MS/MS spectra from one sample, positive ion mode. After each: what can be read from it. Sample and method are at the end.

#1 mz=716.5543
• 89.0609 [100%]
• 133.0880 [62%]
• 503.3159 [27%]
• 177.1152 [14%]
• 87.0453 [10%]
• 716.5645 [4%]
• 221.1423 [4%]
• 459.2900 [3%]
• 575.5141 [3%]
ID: Tentative composition C36H78NO12+. A better scan would help confirm this. Retention time: 743 s.

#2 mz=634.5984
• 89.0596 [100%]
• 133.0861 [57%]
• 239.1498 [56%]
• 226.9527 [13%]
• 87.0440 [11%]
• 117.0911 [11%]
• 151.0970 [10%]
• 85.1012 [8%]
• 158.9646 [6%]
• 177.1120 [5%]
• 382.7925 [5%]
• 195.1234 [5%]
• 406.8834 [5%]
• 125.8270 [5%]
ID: Fragments with one fitting formula: 133.0861 C6H13O3+, 117.0911 C6H13O2+, 89.0596 C4H9O2+, 87.0440 C4H7O2+, 85.1012 C6H13+. Possible markers: 133.0861 (polyethylene glycol unit), 89.0596 (polyethylene glycol unit). No formula scored well. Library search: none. Retention time: 744 s.

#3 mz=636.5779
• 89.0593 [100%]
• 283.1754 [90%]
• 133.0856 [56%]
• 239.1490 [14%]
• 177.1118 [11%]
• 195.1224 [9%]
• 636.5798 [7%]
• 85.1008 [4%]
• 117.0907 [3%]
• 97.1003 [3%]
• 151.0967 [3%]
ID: Tentative composition C36H78NO7+. Retention time: 744 s.
Peak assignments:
195.1224 = C8H19O5+
239.1490 = C10H23O6+
283.1754 = C12H27O7+
636.5798 = precursor
Structure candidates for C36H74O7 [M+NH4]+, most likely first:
CCCCCCCCCCCCOCCOCCOCCOCCOCCOCCOCCCCCCCCCCCC: 0.09
CCCCCCCCCCCCCCCCCCCCCCCCOCCOCCOCCOCCOCCOCCO (in silico): 0.08
none of these: 0.83

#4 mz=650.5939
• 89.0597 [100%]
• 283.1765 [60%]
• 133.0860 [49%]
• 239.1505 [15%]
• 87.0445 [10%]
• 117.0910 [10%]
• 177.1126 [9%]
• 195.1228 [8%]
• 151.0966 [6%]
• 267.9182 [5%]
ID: Tentative composition C37H80NO7+. Retention time: 745 s.
Peak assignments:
87.0445 = C4H7O2+
117.0910 = C6H13O2+
151.0966 = C6H15O4+
195.1228 = C8H19O5+
Structure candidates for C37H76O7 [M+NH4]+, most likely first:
CCCCCCCCCCCCCCCCCCCCCCCCCOCCOCCOCCOCCOCCOCCO (in silico): 0.21
none of these: 0.79

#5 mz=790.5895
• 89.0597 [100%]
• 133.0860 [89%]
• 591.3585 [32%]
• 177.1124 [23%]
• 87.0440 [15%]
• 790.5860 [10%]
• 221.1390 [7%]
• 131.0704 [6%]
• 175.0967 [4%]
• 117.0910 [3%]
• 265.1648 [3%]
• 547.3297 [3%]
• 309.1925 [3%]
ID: C39H84NO14+; most likely C39H80O14 as [M+NH4]+. No structure assigned. Class: Organooxygen compounds. Retention time: 746 s.
Peak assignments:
87.0440 = C4H7O2+
89.0597 = C4H9O2+
131.0704 = C6H11O3+
133.0860 = C6H13O3+
175.0967 = C8H15O4+
177.1124 = C8H17O4+
221.1390 = C10H21O5+
591.3585 = C26H55O14+
790.5860 = precursor
Structure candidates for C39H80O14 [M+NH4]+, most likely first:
CCCCCCCCCCCCCOCCOCCOCCOCCOCCOCCOCCOCCOCCOCCOCCOCCOCCO: 0.30
CCCCCCCCCCCC(C)OCCOCCOCCOCCOCCOCCOCCOCCOCCOCCOCCOCCOCCO (in silico): 0.04
CC(C)CCCCCCCCCCOCCOCCOCCOCCOCCOCCOCCOCCOCCOCCOCCOCCOCCO: 0.04
none of these: 0.62

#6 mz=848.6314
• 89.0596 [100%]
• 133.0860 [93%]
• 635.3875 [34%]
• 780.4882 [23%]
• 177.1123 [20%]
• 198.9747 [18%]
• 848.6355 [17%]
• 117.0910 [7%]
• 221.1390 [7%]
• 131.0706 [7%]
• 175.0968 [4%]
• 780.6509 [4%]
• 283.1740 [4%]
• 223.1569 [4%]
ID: Tentative composition C42H90NO15+. Retention time: 748 s.
Peak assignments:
89.0596 = C4H9O2+
117.0910 = C6H13O2+
131.0706 = C6H11O3+
133.0860 = C6H13O3+
175.0968 = C8H15O4+
177.1123 = C8H17O4+
221.1390 = C10H21O5+
848.6355 = precursor
Structure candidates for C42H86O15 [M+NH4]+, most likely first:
CCCCCCCCCCCCCCOCCOCCOCCOCCOCCOCCOCCOCCOCCOCCOCCOCCOCCOCCO: 0.46
none of these: 0.54

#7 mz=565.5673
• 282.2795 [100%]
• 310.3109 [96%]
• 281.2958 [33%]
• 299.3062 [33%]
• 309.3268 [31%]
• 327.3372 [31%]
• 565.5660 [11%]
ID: [M+H]+ of C36H72N2O2; probably N-[2-(hexadecanoylamino)ethyl]octadecanamide, CCCCCCCCCCCCCCCCCC(=O)NCCNC(=O)CCCCCCCCCCCCCCC or a near isomer. Class: Fatty Acyls. Retention time: 749 s.
Peak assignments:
281.2958 = C18H37N2+
282.2795 = C18H36NO+
299.3062 = C18H39N2O+
309.3268 = C20H41N2+
310.3109 = C20H40NO+
327.3372 = C20H43N2O+
565.5660 = precursor
Structure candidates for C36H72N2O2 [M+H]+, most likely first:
N-[2-(hexadecanoylamino)ethyl]octadecanamide, CCCCCCCCCCCCCCCCCC(=O)NCCNC(=O)CCCCCCCCCCCCCCC: 0.73
none of these: 0.27

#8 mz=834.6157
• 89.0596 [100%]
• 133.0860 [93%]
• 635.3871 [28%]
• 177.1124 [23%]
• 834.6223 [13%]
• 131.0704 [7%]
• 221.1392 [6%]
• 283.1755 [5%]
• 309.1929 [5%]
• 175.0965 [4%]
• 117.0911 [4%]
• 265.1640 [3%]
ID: Tentative composition C41H88NO15+. A better scan would help confirm this. Retention time: 752 s.
Peak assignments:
89.0596 = C4H9O2+
131.0704 = C6H11O3+
133.0860 = C6H13O3+
175.0965 = C8H15O4+
177.1124 = C8H17O4+
221.1392 = C10H21O5+
283.1755 = C12H27O7+
635.3871 = C28H59O15+
834.6223 = precursor
Structure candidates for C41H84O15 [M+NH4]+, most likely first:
CCCCCCCCCCCCCOCCOCCOCCOCCOCCOCCOCCOCCOCCOCCOCCOCCOCCOCCO: 0.29
none of these: 0.71

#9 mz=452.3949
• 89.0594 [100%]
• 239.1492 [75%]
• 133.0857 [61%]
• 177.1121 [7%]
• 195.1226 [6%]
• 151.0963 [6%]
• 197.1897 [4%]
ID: [M+NH4]+ of C24H50O6; probably CCCCCCCCCCCCCCOCCOCCOCCOCCOCCO or a near isomer. Class: Organooxygen compounds. Retention time: 753 s.
Peak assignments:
151.0963 = C6H15O4+
195.1226 = C8H19O5+
239.1492 = C10H23O6+
Structure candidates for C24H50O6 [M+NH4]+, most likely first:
CCCCCCCCCCCCCCOCCOCCOCCOCCOCCO: 0.75
none of these: 0.25

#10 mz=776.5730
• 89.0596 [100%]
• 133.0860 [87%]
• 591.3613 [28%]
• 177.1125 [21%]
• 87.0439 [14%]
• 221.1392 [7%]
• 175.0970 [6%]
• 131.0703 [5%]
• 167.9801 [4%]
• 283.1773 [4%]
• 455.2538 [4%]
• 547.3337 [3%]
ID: Tentative composition C38H82NO14+. Class: Organooxygen compounds. Retention time: 753 s.
Peak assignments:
87.0439 = C4H7O2+
89.0596 = C4H9O2+
131.0703 = C6H11O3+
133.0860 = C6H13O3+
175.0970 = C8H15O4+
177.1125 = C8H17O4+
221.1392 = C10H21O5+
Structure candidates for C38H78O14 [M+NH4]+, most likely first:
CCCCCCCCCCCCOCCOCCOCCOCCOCCOCCOCCOCCOCCOCCOCCOCCOCCO: 0.42
none of these: 0.58

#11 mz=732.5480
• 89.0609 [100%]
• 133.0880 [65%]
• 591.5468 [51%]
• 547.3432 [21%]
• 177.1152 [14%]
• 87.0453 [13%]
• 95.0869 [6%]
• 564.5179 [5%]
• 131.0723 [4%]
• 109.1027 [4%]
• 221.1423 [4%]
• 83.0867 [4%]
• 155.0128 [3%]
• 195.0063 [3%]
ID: Tentative composition C36H78NO13+. A better scan would help confirm this. Retention time: 754 s.

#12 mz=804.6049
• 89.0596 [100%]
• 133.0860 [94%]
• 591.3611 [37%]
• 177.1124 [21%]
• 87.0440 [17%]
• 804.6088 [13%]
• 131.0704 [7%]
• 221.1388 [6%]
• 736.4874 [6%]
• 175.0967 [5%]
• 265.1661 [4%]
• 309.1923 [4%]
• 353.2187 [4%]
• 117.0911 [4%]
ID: Tentative composition C40H86NO14+. Class: Organooxygen compounds. Retention time: 755 s.
Peak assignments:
87.0440 = C4H7O2+
89.0596 = C4H9O2+
131.0704 = C6H11O3+
133.0860 = C6H13O3+
175.0967 = C8H15O4+
177.1124 = C8H17O4+
221.1388 = C10H21O5+
804.6088 = precursor
Structure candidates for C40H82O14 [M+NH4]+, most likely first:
CCCCCCCCCCCCCCOCCOCCOCCOCCOCCOCCOCCOCCOCCOCCOCCOCCOCCO: 0.42
none of these: 0.58

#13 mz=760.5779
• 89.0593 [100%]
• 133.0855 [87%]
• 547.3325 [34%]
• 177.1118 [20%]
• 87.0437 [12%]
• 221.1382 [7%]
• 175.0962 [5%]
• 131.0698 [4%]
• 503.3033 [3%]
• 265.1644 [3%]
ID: C38H82NO13+; most likely C38H78O13 as [M+NH4]+. No structure assigned. Class: Organooxygen compounds. Retention time: 756 s.
Peak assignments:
87.0437 = C4H7O2+
89.0593 = C4H9O2+
131.0698 = C6H11O3+
133.0855 = C6H13O3+
175.0962 = C8H15O4+
177.1118 = C8H17O4+
221.1382 = C10H21O5+
547.3325 = C24H51O13+
Structure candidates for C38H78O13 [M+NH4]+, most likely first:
CCCCCCCCCCCCCCOCCOCCOCCOCCOCCOCCOCCOCCOCCOCCOCCOCCO: 0.36
CCCCCCCCCCCCC(C)OCCOCCOCCOCCOCCOCCOCCOCCOCCOCCOCCOCCO (in silico): 0.03
none of these: 0.61

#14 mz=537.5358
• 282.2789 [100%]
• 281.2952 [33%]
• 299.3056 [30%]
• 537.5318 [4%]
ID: [M+H]+ of C34H68N2O2; probably N-[2-(hexadecanoylamino)ethyl]hexadecanamide, CCCCCCCCCCCCCCCC(=O)NCCNC(=O)CCCCCCCCCCCCCCC or a near isomer. Class: Fatty Acyls. Retention time: 757 s.
Peak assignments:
281.2952 = C18H37N2+
282.2789 = C18H36NO+
299.3056 = C18H39N2O+
537.5318 = precursor
Structure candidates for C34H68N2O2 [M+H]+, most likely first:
N-[2-(hexadecanoylamino)ethyl]hexadecanamide, CCCCCCCCCCCCCCCC(=O)NCCNC(=O)CCCCCCCCCCCCCCC: 0.73
2-hexyl-N-[2-(2-hexyldecanoylamino)ethyl]decanamide, CCCCCCCCC(CCCCCC)C(=O)NCCNC(=O)C(CCCCCC)CCCCCCCC: 0.04
none of these: 0.23

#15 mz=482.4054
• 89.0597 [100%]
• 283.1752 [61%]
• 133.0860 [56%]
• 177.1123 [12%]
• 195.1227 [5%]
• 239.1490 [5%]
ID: C25H56NO7+; most likely C25H52O7 as [M+NH4]+. No structure assigned. Class: Organooxygen compounds. Retention time: 757 s.
Peak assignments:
195.1227 = C8H19O5+
239.1490 = C10H23O6+
283.1752 = C12H27O7+
Structure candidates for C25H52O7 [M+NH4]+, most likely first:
CCCCCCCCCCCCCOCCOCCOCCOCCOCCOCCO: 0.27
CCCCCCCCCCCC(C)OCCOCCOCCOCCOCCOCCO (in silico): 0.08
none of these: 0.65

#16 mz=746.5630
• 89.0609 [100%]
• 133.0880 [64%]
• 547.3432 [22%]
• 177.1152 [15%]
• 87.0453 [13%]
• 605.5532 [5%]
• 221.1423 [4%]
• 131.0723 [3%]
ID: Tentative composition C37H80NO13+. A better scan would help confirm this. Retention time: 761 s.

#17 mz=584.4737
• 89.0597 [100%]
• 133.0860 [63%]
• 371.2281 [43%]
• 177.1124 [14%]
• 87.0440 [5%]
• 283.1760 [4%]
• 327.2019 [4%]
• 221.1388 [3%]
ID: [M+NH4]+ of C30H62O9; a weak lead is CCCCCCCCCCCCCCOCCOCCOCCOCCOCCOCCOCCOCCO or something close to it. Class: Organooxygen compounds. Retention time: 764 s.
Peak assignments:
87.0440 = C4H7O2+
89.0597 = C4H9O2+
133.0860 = C6H13O3+
177.1124 = C8H17O4+
283.1760 = C12H27O7+
371.2281 = C16H35O9+
Structure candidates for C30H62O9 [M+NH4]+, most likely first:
CCCCCCCCCCCCCCOCCOCCOCCOCCOCCOCCOCCOCCO: 0.60
none of these: 0.40

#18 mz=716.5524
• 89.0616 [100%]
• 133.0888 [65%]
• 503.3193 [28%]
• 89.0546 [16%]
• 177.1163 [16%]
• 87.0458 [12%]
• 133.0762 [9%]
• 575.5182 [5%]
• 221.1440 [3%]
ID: Tentative composition C36H78NO12+. A better scan would help confirm this. Much of the strong signal is not assigned to this ion. Retention time: 764 s.

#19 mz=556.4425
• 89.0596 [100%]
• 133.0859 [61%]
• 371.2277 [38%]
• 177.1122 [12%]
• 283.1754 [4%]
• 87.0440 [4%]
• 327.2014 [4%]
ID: [M+NH4]+ of C28H58O9; probably Octaethylene glycol monododecyl ether, CCCCCCCCCCCCOCCOCCOCCOCCOCCOCCOCCOCCO or a near isomer. Class: Organooxygen compounds. Retention time: 765 s.
Peak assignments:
89.0596 = C4H9O2+
133.0859 = C6H13O3+
177.1122 = C8H17O4+
371.2277 = C16H35O9+
Structure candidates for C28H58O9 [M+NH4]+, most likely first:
Octaethylene glycol monododecyl ether, CCCCCCCCCCCCOCCOCCOCCOCCOCCOCCOCCOCCO: 0.71
none of these: 0.29

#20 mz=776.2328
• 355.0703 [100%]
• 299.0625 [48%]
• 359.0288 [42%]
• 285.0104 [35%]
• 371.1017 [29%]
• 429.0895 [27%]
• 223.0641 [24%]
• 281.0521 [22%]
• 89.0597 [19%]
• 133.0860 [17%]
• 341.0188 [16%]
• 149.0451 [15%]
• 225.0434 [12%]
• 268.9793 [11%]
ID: Fragments with one fitting formula: 133.0860 C6H13O3+, 89.0597 C4H9O2+. Possible markers: 133.0860 (polyethylene glycol unit), 89.0597 (polyethylene glycol unit). No formula scored well. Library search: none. Retention time: 769 s.

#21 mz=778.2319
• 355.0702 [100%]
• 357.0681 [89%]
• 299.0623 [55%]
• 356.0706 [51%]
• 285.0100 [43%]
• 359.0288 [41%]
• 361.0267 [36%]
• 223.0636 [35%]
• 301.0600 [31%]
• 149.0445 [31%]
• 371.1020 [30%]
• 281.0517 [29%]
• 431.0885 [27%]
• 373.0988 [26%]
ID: Fragments with one fitting formula: 149.0445 C5H9O5+. No formula scored well. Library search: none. Retention time: 769 s.

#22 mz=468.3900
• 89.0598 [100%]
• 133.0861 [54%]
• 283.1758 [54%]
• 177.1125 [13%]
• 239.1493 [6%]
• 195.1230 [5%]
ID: C24H54NO7+; most likely C24H50O7 as [M+NH4]+. No structure assigned. Class: Organooxygen compounds. Retention time: 770 s.
Peak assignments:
195.1230 = C8H19O5+
239.1493 = C10H23O6+
283.1758 = C12H27O7+
Structure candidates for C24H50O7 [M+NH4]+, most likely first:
Hexaethylene glycol monododecyl ether, CCCCCCCCCCCCOCCOCCOCCOCCOCCOCCO: 0.38
CCCCCCCCCCC(C)OCCOCCOCCOCCOCCOCCO (in silico): 0.05
none of these: 0.57

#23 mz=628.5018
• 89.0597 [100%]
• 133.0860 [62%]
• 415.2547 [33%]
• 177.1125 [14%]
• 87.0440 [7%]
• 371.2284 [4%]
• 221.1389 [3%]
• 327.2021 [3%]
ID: [M+NH4]+ of C32H66O10; a weak lead is CCCCCCCCCCCCCCOCCOCCOCCOCCOCCOCCOCCOCCOCCO or something close to it. Class: Organooxygen compounds. Retention time: 770 s.
Peak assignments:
87.0440 = C4H7O2+
89.0597 = C4H9O2+
133.0860 = C6H13O3+
177.1125 = C8H17O4+
415.2547 = C18H39O10+
Structure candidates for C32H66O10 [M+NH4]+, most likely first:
CCCCCCCCCCCCCCOCCOCCOCCOCCOCCOCCOCCOCCOCCO: 0.66
none of these: 0.34

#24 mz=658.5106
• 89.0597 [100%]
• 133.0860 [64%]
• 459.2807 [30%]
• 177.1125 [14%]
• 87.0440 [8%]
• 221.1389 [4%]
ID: C33H72NO11+; most likely C33H68O11 as [M+NH4]+. No structure assigned. Class: Organooxygen compounds. Retention time: 771 s.
Peak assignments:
87.0440 = C4H7O2+
89.0597 = C4H9O2+
133.0860 = C6H13O3+
177.1125 = C8H17O4+
459.2807 = C20H43O11+
Structure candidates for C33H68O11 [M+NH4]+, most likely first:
C13-Alcohol-10-ethoxylate, CCCCCCCCCCCCCOCCOCCOCCOCCOCCOCCOCCOCCOCCOCCO: 0.23
CCCCCCCCCCCC(C)OCCOCCOCCOCCOCCOCCOCCOCCOCCOCCO: 0.20
CC(C)CCCCCCCCCCOCCOCCOCCOCCOCCOCCOCCOCCOCCOCCO: 0.05
none of these: 0.52

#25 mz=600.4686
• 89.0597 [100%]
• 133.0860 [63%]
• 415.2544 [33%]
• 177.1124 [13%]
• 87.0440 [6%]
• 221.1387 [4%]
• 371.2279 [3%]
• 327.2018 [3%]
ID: [M+NH4]+ of C30H62O10; probably Polidocanol, CCCCCCCCCCCCOCCOCCOCCOCCOCCOCCOCCOCCOCCO or a near isomer. Class: Organooxygen compounds. Retention time: 772 s.
Peak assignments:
87.0440 = C4H7O2+
89.0597 = C4H9O2+
133.0860 = C6H13O3+
177.1124 = C8H17O4+
415.2544 = C18H39O10+
Structure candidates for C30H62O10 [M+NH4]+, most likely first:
Polidocanol, CCCCCCCCCCCCOCCOCCOCCOCCOCCOCCOCCOCCOCCO: 0.86
none of these: 0.14

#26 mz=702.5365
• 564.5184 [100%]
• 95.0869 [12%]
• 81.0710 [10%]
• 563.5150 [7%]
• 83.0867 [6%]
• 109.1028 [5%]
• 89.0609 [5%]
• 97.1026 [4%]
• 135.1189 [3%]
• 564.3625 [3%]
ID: Tentative composition C35H76NO12+. The call may need more than this one scan. Retention time: 772 s.

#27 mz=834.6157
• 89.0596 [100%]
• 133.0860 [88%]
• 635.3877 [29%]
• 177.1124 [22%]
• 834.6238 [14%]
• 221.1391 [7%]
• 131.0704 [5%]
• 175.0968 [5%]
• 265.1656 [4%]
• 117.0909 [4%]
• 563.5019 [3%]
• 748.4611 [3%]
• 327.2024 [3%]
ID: Fragments with one fitting formula: 133.0860 C6H13O3+, 131.0704 C6H11O3+, 89.0596 C4H9O2+. Possible markers: 133.0860 (polyethylene glycol unit), 89.0596 (polyethylene glycol unit). No formula scored well. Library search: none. Retention time: 776 s.

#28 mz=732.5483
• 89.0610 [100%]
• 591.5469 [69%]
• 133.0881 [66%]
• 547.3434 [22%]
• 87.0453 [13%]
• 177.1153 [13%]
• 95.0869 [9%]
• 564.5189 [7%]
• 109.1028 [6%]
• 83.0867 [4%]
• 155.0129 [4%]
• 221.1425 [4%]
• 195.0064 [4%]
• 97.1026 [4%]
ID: Tentative composition C36H78NO13+. A better scan would help confirm this. Retention time: 778 s.

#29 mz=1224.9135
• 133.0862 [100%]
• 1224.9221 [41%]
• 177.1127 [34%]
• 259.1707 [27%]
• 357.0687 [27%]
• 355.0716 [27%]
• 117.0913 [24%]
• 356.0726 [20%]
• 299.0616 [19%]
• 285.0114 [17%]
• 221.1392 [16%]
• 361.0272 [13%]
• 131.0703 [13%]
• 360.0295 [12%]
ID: Fragments with one fitting formula: 133.0862 C6H13O3+, 131.0703 C6H11O3+, 117.0913 C6H13O2+. Possible markers: 133.0862 (polyethylene glycol unit). No formula scored well. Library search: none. Retention time: 778 s.

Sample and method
Source: Burkholderia
Acquired on: Orbitrap ID-X
Preparation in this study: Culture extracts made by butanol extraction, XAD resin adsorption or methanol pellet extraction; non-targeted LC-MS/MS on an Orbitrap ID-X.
Medium: M9
Method: Orbitrap ID-X LC-MS/MS
Extract: butanol
Data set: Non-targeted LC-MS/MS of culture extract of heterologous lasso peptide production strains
